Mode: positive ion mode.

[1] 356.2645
81.0705;23.5% <C6H9+>
83.0860;5.8% <C6H11+>
87.0445;26.7% <C4H7O2+>
89.0602;75.9% <C4H9O2+>
90.0634;5.0%
95.0506;4.2%
97.0660;3.4%
99.0447;6.5% <C5H7O2+>
99.0808;67.1% <C6H11O+>
100.0844;5.4%
101.0611;3.2%
107.0705;13.5% <C4H11O3+>
107.0870;3.8%
109.0663;5.2%
111.0819;3.7%
123.0442;7.5% <C7H7O2+>
123.0821;3.8%
125.0975;3.5%
131.0721;3.6%
131.1085;4.4%
133.0859;57.3%
134.0910;5.8%
143.1066;37.6% <C8H15O2+>
151.0964;16.1% <C6H15O4+>
153.0928;3.0%
161.1194;6.5%
183.1037;3.8%
187.1328;28.2% <C10H19O3+>
188.1391;3.3%
205.1464;6.7%
231.1626;3.9%
249.1693;7.1%
293.1949;15.4% <C14H29O6+ (loss of C2H9NO)>
311.1558;3.6%
311.2059;100.0% <C14H31O7+ (loss of C2H7N)>
312.2098;18.0%
Result: C16H38NO7+; most likely C16H34O7 as [M+NH4]+. No structure assigned. tR 2.3 min.

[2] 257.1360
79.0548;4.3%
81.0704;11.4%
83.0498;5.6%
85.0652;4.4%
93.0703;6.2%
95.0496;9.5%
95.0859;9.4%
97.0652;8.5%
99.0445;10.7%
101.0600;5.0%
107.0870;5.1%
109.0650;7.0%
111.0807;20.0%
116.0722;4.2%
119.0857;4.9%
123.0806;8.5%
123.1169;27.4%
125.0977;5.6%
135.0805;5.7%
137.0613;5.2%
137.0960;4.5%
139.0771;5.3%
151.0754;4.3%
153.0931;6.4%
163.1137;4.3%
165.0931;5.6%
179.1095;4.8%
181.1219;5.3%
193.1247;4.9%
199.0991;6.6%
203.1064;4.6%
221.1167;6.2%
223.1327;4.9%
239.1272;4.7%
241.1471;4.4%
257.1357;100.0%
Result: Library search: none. No confident formula. Fragments with one fitting formula: 119.0857 C9H11+, 101.0600 C5H9O2+, 95.0859 C7H11+, 93.0703 C7H9+, 85.0652 C5H9O+, 81.0704 C6H9+, 79.0548 C6H7+. tR 2.3 min.

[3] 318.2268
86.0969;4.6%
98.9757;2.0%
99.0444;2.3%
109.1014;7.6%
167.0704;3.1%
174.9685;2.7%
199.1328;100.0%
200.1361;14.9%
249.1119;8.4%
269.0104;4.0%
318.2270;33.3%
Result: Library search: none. Ranked ion formulas (unconfirmed): C16H32NO5+ (57% of fragment height). Fragments with one fitting formula: 109.1014 C8H13+. tR 2.3 min.

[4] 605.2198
189.0549;0.7% <C11H9O3+>
397.1254;2.6% <C20H22NaO7+>
398.1302;0.7%
443.1685;0.5% <C22H28NaO8+>
445.1829;1.5% <C22H30NaO8+>
590.1967;1.0% <C27H35NaO13+•>
605.2200;100.0% <C28H38NaO13+ (precursor)>
Result: [M+Na]+ of C28H38O13; probably Lyoniresinol 9'-glucoside, COc1cc(C2c3c(cc(OC)c(O)c3OC)CC(CO)C2COC2OC(CO)C(O)C(O)C2O)cc(OC)c1O or a near isomer. Class: Lignan glycosides. tR 2.3 min.
Structure candidates for C28H38O13 [M+Na]+, most likely first: Lyoniresinol 9'-glucoside, COc1cc(C2c3c(cc(OC)c(O)c3OC)CC(CO)C2COC2OC(CO)C(O)C(O)C2O)cc(OC)c1O: 0.79; Lyoniresinol 9-glucoside, COc1cc(C2c3c(cc(OC)c(O)c3OC)CC(COC3OC(CO)C(O)C(O)C3O)C2CO)cc(OC)c1O: 0.08; something else: 0.13

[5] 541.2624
85.0296;1.2%
86.0978;1.0%
87.0454;0.9%
89.0601;2.8% <C4H9O2+ (*CCOCCO)>
99.0453;0.8%
111.0455;0.8%
133.0859;1.3%
137.0597;2.1% <C8H9O2+>
151.0389;7.1% <C8H7O3+>
152.0446;0.8%
155.0718;1.0%
163.0770;1.0%
167.0723;1.2%
169.0511;0.7%
179.0732;0.9%
181.0493;16.8% <C9H9O4+>
182.0533;2.1%
185.0447;0.9% <C8H9O5+>
189.0937;1.1%
199.0625;1.0%
205.0492;0.7% <C11H9O4+>
219.1013;6.9% <C13H15O3+>
220.1051;2.0%
225.0779;0.7%
234.0899;1.2%
235.0973;1.1% <C13H15O4+>
249.1160;1.1%
325.0975;1.2%
329.0899;2.9%
397.1534;1.0%
460.2973;0.9%
479.1874;2.1% <C19H36KO11+ (loss of C3H10O)>
481.1662;1.4%
523.2819;0.8%
541.2611;100.0% <C22H46KO12+ (precursor)>
Result: Likely undecaethylene glycol, OCCOCCOCCOCCOCCOCCOCCOCCOCCOCCOCCO (C22H46O12, [M+K]+). Class: Organooxygen compounds. Another ion of the same compound would help confirm this. tR 2.4 min.

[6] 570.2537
181.0493;4.6% <C9H9O4+>
189.0908;10.1% <C12H13O2+>
201.0907;3.1%
219.1013;100.0% <C13H15O3+>
220.1046;16.4%
Result: [M+NH4]+ of C27H36O12; a weak lead is 5'-Methoxyisolariciresinol 3alpha-O-beta-glucopyranoside, COc1cc2c(cc1O)C(c1cc(OC)c(O)c(OC)c1)C(COC1OC(CO)C(O)C(O)C1O)C(CO)C2 or something close to it. Class: Lignan glycosides. tR 2.4 min.
Structure candidates for C27H36O12 [M+NH4]+, most likely first: 5'-Methoxyisolariciresinol 3alpha-O-beta-glucopyranoside, COc1cc2c(cc1O)C(c1cc(OC)c(O)c(OC)c1)C(COC1OC(CO)C(O)C(O)C1O)C(CO)C2: 0.18; Lyoniside, COc1cc(C2c3c(cc(OC)c(O)c3OC)CC(CO)C2COC2OCC(O)C(O)C2O)cc(OC)c1O: 0.13; something else: 0.69

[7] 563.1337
87.0445;11.7% <C4H7O2+>
89.0602;100.0% <C4H9O2+>
107.0704;2.3%
131.0703;4.2% <C6H11O3+>
133.0859;67.3%
175.0963;2.3%
177.1119;19.9% <C8H17O4+>
221.0419;2.2%
221.1381;3.6%
283.1747;2.1%
365.0836;8.6% <C15H18NaO9+>
547.3315;8.9%
563.1339;29.3% <C24H28NaO14+ (precursor)>
Result: [M+Na]+ of C24H28O14; a weak lead is COc1cc(C(=O)OCC2OC(Oc3c(OC)cc(C(=O)O)cc3OC)C(O)C(O)C2O)cc(OC)c1O or something close to it. Class: Tannins. tR 2.4 min.
Structure candidates for C24H28O14 [M+Na]+, most likely first: COc1cc(C(=O)OCC2OC(Oc3c(OC)cc(C(=O)O)cc3OC)C(O)C(O)C2O)cc(OC)c1O: 0.41; COc1cc(C(=O)OCC2OC(OC(=O)c3cc(OC)c(O)c(OC)c3)C(O)C(O)C2O)cc(OC)c1O: 0.12; something else: 0.47

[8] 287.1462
81.0704;0.9% <C6H9+>
83.0498;0.7% <C5H7O+>
85.0652;0.8% <C5H9O+>
86.0606;0.8%
93.0703;0.8% <C7H9+>
95.0859;1.1% <C7H11+>
97.0650;1.3% <C6H9O+>
99.0444;1.4% <C5H7O2+>
107.0857;0.8% <C8H11+>
109.0651;0.9% <C7H9O+>
109.1015;0.8% <C8H13+>
111.0442;2.8% <C6H7O2+>
111.0819;0.7%
113.0599;0.9% <C6H9O2+>
123.0441;4.4% <C7H7O2+>
123.0804;0.7% <C8H11O+>
125.0598;0.8% <C7H9O2+>
125.0963;0.8% <C8H13O+>
127.0389;3.1% <C6H7O3+>
135.0440;11.1% <C8H7O2+>
137.0597;1.0% <C8H9O2+>
139.0388;6.8% <C7H7O3+>
147.1166;0.8% <C11H15+>
149.0958;1.4% <C10H13O+>
151.0388;3.9%
163.0386;2.6%
167.1068;0.8% <C10H15O2+>
199.1326;2.8% <C11H19O3+ (loss of CH5NaO3)>
207.1376;1.4%
215.1248;0.9% <C9H20NaO4+ (loss of C3H4O2)>
217.1218;0.8%
225.1520;1.0%
259.0599;0.8%
261.0758;0.9%
271.0596;1.2%
287.1461;100.0% <C12H24NaO6+ (precursor)>
Result: C12H24NaO6+; most likely C12H24O6 as [M+Na]+. No structure assigned. This scan alone may not settle the call. tR 2.4 min.

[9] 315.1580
81.0704;5.0% <C6H9+>
86.0969;5.2%
95.0495;4.6% <C6H7O+>
99.0444;9.4% <C5H7O2+>
107.0494;8.9% <C7H7O+>
107.0858;4.1% <C8H11+>
109.0649;4.8% <C7H9O+>
111.0443;4.8% <C6H7O2+>
123.0440;5.1% <C7H7O2+>
124.1122;4.4%
131.0491;9.5% <C9H7O+>
133.0649;4.2% <C9H9O+>
135.0803;4.4% <C9H11O+>
137.0597;9.9% <C8H9O2+>
149.0596;16.1% <C9H9O2+>
151.0390;5.1% <C8H7O3+>
151.0753;6.4% <C9H11O2+>
153.0181;6.8% <C7H5O4+>
161.0956;5.0% <C11H13O+>
175.0752;4.5% <C11H11O2+>
196.1331;55.3%
197.1364;8.7%
199.0756;9.3% <C13H11O2+>
211.0752;71.6% <C14H11O2+>
212.0785;13.6%
215.1272;4.5% <C11H19O4+>
223.0754;4.9%
225.0907;30.3% <C15H13O2+ (loss of C4H10O2)>
226.0939;6.5%
237.0907;26.3% <C16H13O2+ (loss of C3H10O2)>
238.0944;7.0%
241.0856;10.0% <C15H13O3+ (loss of C4H10O)>
279.1375;100.0% <C19H19O2+ (loss of 2 H2O)>
280.1408;25.8%
281.1399;5.5%
297.1476;5.8% <C19H21O3+ (loss of H2O)>
Result: C19H23O4+; most likely C19H22O4 as [M+H]+. No structure assigned. tR 2.4 min.
Structure candidates for C19H22O4 [M+H]+, most likely first: Oc1ccc2cc1Oc1ccc(cc1)CCC(O)CC(O)CC2: 0.11; something else: 0.89

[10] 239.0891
81.0704;3.3% <C6H9+>
85.0652;2.4% <C5H9O+>
89.0602;5.2% <C4H9O2+>
93.0702;4.0% <C7H9+>
95.0495;9.0% <C6H7O+>
95.0859;4.4% <C7H11+>
99.0444;39.9% <C5H7O2+>
105.0702;3.1% <C8H9+>
107.0858;12.1% <C8H11+>
109.0650;6.5% <C7H9O+>
111.0806;5.0% <C7H11O+>
119.0856;4.0% <C9H11+>
121.0652;2.5% <C8H9O+>
123.0820;6.1%
125.0961;15.1% <C8H13O+>
133.0858;2.7%
133.1011;3.2%
135.0805;3.9% <C9H11O+>
137.0960;4.3% <C9H13O+>
140.0466;4.3% <C7H8O3+•>
153.0907;6.2% <C9H13O2+ (loss of CH3NaO3)>
155.0701;3.1% <C8H11O3+ (loss of C2H5NaO2)>
161.0963;3.7%
163.0754;3.2% <C10H11O2+ (loss of H5NaO3)>
163.1138;2.6%
165.0905;3.1% <C10H13O2+ (loss of H3NaO3)>
175.1118;2.7%
179.1063;4.3%
181.0885;2.5%
203.1063;2.9%
205.1223;2.8%
217.0745;5.8%
221.1172;5.6%
223.1359;2.6%
235.0857;3.1%
239.0887;100.0% <C10H16NaO5+ (precursor)>
Result: C10H16NaO5+; most likely C10H16O5 as [M+Na]+. No structure assigned. tR 2.4 min.

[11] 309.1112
93.0703;2.0%
99.0444;7.6% <C5H7O2+>
107.0857;2.4%
109.0650;2.3%
123.0804;3.3%
125.0960;2.8%
131.0702;3.3%
181.0493;3.9%
183.0803;3.3%
207.0801;2.1%
211.0751;100.0% <C14H11O2+ (loss of C5H6O2)>
212.0784;18.9%
223.0750;4.7% <C15H11O2+ (loss of C4H6O2)>
225.0907;33.6% <C15H13O2+ (loss of C4H4O2)>
226.0943;6.2%
231.0800;2.0%
245.0958;7.0% <C18H13O+ (loss of CH2O2 + H2O)>
249.0902;6.8% <C17H13O2+ (loss of C2H4O2)>
263.1062;24.5% <C18H15O2+ (loss of CH2O2)>
264.1096;6.0%
267.1010;3.0%
273.0905;6.4% <C19H13O2+ (loss of 2 H2O)>
291.1007;18.3% <C19H15O3+ (loss of H2O)>
292.1038;4.2%
309.1111;7.0% <C19H17O4+ (precursor)>
Result: Tentative composition C19H17O4+. tR 2.4 min.
Structure candidates for C19H16O4 [M+H]+, most likely first: O=C1C=Cc2ccc(O)c(c2)-c2cc(ccc2O)CCC(=O)C1 (in silico): 0.07; O=C1C=CC(=O)Cc2ccc(O)c(c2)-c2cc(ccc2O)CC1 (in silico): 0.04; something else: 0.89

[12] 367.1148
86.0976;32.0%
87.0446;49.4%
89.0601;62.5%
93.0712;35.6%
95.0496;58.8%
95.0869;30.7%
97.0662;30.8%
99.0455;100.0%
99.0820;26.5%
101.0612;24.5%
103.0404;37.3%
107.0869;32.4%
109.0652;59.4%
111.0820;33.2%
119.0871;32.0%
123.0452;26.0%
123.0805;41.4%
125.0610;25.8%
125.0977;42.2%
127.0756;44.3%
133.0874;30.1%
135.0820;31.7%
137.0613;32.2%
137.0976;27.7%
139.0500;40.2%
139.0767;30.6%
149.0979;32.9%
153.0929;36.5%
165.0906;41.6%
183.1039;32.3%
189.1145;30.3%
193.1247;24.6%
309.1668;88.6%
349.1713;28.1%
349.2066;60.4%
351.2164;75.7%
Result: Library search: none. No confident formula. Fragments with one fitting formula: 139.0500 C6H7N2O2+, 127.0756 C7H11O2+, 123.0805 C8H11O+, 109.0652 C7H9O+, 95.0496 C6H7O+, 89.0601 C4H9O2+, 87.0446 C4H7O2+. tR 2.4 min.

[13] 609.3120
85.0288;1.8% <C4H5O2+>
87.0445;2.0% <C4H7O2+>
89.0602;10.4% <C4H9O2+>
133.0860;6.6%
134.0905;0.5%
137.0597;2.4% <C8H9O2+>
151.0408;1.5%
177.1121;1.8% <C8H17O4+>
181.0496;2.1% <C9H9O4+>
211.0771;1.1%
265.1453;1.1%
267.1617;1.5%
279.1413;1.2%
287.0599;1.6% <C8H15O11+>
297.1510;0.6%
303.0497;2.5%
447.3521;0.5%
609.3089;100.0% <C26H50NaO14+ (precursor)>
Result: Tentative composition C26H50NaO14+. Another ion of the same compound would help confirm this. tR 2.4 min.

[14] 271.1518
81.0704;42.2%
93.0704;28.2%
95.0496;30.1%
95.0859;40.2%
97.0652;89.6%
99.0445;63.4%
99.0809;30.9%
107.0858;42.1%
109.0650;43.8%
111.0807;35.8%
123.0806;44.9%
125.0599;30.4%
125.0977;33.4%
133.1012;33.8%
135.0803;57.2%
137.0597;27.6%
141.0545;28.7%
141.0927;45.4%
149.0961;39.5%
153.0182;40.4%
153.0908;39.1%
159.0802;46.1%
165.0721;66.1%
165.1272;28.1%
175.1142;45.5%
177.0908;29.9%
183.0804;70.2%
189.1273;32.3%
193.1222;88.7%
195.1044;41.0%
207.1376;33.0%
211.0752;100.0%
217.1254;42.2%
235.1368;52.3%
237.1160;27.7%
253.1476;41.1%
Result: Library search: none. No confident formula. Fragments with one fitting formula: 107.0858 C8H11+, 99.0809 C6H11O+, 95.0859 C7H11+, 93.0704 C7H9+, 81.0704 C6H9+. tR 2.4 min.

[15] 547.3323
87.0445;11.2% <C4H7O2+>
89.0602;100.0% <C4H9O2+ (*CCOCCO)>
90.0634;4.9%
103.0393;5.4% <C4H7O3+>
131.0703;3.7%
133.0859;58.1%
134.0892;4.4%
177.1120;13.1% <C8H17O4+ (*CCOCCOCCOCCO)>
Result: Likely dodecaethylene glycol, OCCOCCOCCOCCOCCOCCOCCOCCOCCOCCOCCOCCO (C24H50O13, [M+H]+). Class: Organooxygen compounds. tR 2.4 min.
Structure candidates for C24H50O13 [M+H]+, most likely first: dodecaethylene glycol, OCCOCCOCCOCCOCCOCCOCCOCCOCCOCCOCCOCCO: 0.84; something else: 0.16

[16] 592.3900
87.0445;10.4% <C4H7O2+>
89.0602;100.0% <C4H9O2+>
90.0634;4.6%
131.0702;5.7% <C6H11O3+>
133.0859;80.3%
134.0892;5.8%
175.0961;3.0%
177.1119;29.1% <C8H17O4+>
178.1153;3.2%
197.0807;2.2%
221.1381;5.4% <C10H21O5+>
283.1746;2.4%
547.3317;13.6% <C24H51O13+ (loss of C2H7N)>
548.3356;4.4%
592.3893;14.0% <C26H58NO13+ (precursor)>
Result: C26H58NO13+; most likely C26H54O13 as [M+NH4]+. No structure assigned. Class: Organooxygen compounds. tR 2.4 min.
Structure candidates for C26H54O13 [M+NH4]+, most likely first: CCOCCOCCOCCOCCOCCOCCOCCOCCOCCOCCOCCOCCO: 0.43; OCCOCCOCCOCCOCCOCCCCOCCOCCOCCOCCOCCOCCO: 0.05; something else: 0.52

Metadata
Listed for the study as a whole: Homo sapiens, environmental samples
MS platform: Orbitrap (Q-Exactive)
Preparation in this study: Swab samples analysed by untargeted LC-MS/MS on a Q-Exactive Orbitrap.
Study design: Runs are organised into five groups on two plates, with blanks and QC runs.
Sample: material: swab
Accession: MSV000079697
